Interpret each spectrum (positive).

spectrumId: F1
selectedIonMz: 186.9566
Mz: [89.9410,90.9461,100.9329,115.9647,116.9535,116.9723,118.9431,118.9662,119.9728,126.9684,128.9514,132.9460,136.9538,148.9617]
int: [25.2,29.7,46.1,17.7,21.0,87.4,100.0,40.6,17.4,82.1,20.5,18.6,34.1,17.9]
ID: Likely inorganic or metal-containing ion. (p = 0.65). RT = 55 s

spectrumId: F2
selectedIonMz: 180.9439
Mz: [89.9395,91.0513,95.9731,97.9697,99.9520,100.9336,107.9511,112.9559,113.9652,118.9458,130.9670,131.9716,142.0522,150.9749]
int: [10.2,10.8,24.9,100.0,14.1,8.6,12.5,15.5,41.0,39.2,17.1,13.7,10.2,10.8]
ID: Likely inorganic or metal-containing ion. (p = 0.65). RT = 68 s

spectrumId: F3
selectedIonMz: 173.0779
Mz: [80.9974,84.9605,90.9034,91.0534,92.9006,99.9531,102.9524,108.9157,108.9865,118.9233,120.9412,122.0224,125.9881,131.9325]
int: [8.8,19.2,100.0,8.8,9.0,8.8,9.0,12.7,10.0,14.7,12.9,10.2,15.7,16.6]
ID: Ion formula probably C6H14NaO4+. This spectrum alone may not be enough to confirm it. Some main peaks are unassigned, so the spectrum may be mixed. RT = 81 s

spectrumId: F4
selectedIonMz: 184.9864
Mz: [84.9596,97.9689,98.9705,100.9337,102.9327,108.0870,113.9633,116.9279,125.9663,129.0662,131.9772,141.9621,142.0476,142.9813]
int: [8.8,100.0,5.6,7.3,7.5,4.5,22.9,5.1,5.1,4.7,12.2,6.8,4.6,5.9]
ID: Likely inorganic or metal-containing ion. (p = 0.80). RT = 104 s

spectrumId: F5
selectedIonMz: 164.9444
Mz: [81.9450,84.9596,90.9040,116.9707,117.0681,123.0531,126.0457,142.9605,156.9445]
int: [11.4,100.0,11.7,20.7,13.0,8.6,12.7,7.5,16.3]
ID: Likely inorganic or metal-containing ion. (p = 0.65). RT = 118 s

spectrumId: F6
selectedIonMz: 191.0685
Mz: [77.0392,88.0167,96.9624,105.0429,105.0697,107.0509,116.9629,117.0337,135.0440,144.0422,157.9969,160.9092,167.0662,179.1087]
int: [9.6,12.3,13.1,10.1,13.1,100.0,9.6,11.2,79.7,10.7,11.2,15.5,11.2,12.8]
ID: Unknown. RT = 160 s

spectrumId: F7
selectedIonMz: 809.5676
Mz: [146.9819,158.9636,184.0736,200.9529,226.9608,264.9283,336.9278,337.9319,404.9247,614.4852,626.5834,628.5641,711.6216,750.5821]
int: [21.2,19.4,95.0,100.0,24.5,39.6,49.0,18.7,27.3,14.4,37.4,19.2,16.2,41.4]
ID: No confident match or formula. RT = 419 s

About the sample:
Instrument: maXis
Study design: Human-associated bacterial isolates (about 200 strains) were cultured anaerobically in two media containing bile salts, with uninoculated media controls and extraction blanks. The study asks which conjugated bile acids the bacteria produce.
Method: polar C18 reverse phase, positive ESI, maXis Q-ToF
Run type: blank
Dataset: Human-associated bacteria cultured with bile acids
